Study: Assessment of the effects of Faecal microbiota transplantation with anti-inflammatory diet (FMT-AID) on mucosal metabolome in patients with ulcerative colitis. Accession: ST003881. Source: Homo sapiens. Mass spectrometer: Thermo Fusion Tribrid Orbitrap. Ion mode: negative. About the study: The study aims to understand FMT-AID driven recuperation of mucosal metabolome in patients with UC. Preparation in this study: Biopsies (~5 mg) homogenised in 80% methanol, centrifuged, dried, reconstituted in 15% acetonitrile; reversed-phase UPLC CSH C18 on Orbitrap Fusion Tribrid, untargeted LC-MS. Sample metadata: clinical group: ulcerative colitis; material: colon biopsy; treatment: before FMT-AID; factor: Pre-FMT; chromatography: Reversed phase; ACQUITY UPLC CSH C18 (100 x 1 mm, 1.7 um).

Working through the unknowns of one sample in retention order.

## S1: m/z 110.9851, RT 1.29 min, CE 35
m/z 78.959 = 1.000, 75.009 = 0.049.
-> [M-H]- of CH5O4P, probably Methyl dihydrogen phosphate, COP(=O)(O)O. (p = 0.75) The spectrum may be mixed.
Annotated peaks: 78.959 O3P- metaphosphate
Structure candidates for CH5O4P [M-H]-, most likely first: Methyl dihydrogen phosphate, COP(=O)(O)O (0.75); other (0.25)

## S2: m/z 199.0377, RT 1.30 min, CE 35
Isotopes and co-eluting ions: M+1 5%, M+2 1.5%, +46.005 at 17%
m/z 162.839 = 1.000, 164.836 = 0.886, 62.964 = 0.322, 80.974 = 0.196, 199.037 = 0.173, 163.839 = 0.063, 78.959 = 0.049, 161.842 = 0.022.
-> Ion C5H12O6P-, likely [M-H]- of C5H13O6P; structure open. Some main peaks are unassigned, so the spectrum may be mixed.

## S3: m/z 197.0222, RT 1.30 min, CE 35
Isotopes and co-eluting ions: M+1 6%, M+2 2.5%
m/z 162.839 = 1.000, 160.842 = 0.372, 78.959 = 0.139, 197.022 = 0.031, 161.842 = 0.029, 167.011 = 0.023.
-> Likely inorganic or metal-containing ion. (p = 0.80)

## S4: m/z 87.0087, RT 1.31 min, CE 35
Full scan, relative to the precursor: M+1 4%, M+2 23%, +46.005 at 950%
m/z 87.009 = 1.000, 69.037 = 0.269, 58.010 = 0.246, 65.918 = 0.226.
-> The ion is C3H3O3-. May be an in-source fragment.

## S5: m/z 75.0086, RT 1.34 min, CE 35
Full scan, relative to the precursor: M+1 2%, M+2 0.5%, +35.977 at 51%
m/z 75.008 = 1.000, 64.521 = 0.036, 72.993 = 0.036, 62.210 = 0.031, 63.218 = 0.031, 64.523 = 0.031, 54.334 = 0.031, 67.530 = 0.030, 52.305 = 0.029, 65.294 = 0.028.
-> The ion is C2H3O3-. A better scan would help confirm this.

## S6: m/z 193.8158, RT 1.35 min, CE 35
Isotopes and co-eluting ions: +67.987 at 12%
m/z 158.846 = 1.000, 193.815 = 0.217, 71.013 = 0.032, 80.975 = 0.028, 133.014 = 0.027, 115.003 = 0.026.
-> Likely inorganic or metal-containing ion. A better scan would help confirm this. (p = 0.78)

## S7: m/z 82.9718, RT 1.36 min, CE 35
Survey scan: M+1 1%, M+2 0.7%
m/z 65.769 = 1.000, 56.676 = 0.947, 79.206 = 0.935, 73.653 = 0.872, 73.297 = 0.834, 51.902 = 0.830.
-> Likely inorganic or metal-containing ion. A better scan would help confirm this. (p = 0.78)

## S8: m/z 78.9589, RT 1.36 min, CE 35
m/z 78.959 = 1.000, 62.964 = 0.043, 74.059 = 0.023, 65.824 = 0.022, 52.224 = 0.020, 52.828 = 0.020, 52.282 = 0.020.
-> The ion is O3P-. May be an in-source fragment.

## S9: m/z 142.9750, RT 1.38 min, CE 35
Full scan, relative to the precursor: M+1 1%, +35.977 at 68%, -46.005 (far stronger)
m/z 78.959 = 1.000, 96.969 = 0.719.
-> Tentative composition CH4O6P-. (p = 0.87).
Annotated peaks: 78.959 O3P-; 96.969 H2O4P-

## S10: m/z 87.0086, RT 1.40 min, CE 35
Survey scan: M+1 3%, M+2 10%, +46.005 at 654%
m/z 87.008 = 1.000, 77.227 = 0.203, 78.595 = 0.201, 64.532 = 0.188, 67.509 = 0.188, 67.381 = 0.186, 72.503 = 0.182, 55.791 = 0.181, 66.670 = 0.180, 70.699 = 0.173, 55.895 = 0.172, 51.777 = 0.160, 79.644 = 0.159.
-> The ion is C3H3O3-. May be an in-source fragment. Some main peaks are unassigned, so the spectrum may be mixed.

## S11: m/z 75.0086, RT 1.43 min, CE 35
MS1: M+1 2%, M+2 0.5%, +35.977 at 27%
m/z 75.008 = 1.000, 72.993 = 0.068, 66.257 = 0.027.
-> The ion is C2H3O3-. A better scan would help confirm this.

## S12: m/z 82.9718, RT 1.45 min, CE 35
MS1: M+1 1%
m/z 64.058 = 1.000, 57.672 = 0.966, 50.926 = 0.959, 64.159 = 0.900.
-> Likely inorganic or metal-containing ion. A better scan would help confirm this. (p = 0.78)

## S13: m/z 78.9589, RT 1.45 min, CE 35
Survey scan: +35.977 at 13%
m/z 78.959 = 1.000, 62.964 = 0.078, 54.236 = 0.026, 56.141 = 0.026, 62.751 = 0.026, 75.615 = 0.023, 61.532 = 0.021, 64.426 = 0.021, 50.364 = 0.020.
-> The ion is O3P-. May be an in-source fragment.

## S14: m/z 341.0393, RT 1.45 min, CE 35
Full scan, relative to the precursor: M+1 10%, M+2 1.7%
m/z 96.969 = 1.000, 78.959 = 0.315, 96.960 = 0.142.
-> Likely inorganic or metal-containing ion. (p = 0.80)

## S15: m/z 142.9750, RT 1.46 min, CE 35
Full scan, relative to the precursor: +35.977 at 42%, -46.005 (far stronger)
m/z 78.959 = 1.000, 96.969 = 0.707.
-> Tentative composition CH4O6P-. (p = 0.87).
Annotated peaks: 78.959 O3P-; 96.969 H2O4P-

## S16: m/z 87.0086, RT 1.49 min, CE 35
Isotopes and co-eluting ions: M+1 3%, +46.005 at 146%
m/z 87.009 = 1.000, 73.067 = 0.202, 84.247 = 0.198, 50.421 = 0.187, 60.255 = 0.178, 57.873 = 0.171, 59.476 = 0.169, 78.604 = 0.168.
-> Tentative composition C3H3O3-. This ion alone may not settle the call. Some main peaks are unassigned, so the spectrum may be mixed.

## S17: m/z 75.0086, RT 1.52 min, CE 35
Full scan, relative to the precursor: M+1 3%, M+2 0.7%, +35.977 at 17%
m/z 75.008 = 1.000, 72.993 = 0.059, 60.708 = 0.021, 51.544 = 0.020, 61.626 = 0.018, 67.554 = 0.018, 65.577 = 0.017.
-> The ion is C2H3O3-. A better scan would help confirm this.

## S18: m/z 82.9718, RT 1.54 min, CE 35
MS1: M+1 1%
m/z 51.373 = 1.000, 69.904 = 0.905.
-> Likely inorganic or metal-containing ion. A better scan would help confirm this. (p = 0.78)

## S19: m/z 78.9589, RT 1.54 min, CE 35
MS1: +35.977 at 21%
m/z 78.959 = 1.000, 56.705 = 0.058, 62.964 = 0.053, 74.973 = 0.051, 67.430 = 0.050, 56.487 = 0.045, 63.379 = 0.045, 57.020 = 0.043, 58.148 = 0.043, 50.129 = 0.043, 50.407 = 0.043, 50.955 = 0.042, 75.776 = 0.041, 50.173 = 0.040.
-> The ion is O3P-. May be an in-source fragment.

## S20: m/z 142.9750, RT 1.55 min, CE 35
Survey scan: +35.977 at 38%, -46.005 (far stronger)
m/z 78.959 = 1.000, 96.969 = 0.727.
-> Tentative composition CH4O6P-. (p = 0.87).
Annotated peaks: 78.959 O3P-; 96.969 H2O4P-

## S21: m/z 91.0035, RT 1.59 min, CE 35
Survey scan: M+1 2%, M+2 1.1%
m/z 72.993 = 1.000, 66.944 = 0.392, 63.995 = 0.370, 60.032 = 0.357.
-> The ion is C2H3O4-. A better scan would help confirm this.

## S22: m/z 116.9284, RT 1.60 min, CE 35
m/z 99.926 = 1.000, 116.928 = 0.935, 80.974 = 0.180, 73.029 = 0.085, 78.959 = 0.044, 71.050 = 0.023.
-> Likely inorganic or metal-containing ion. (p = 0.80)
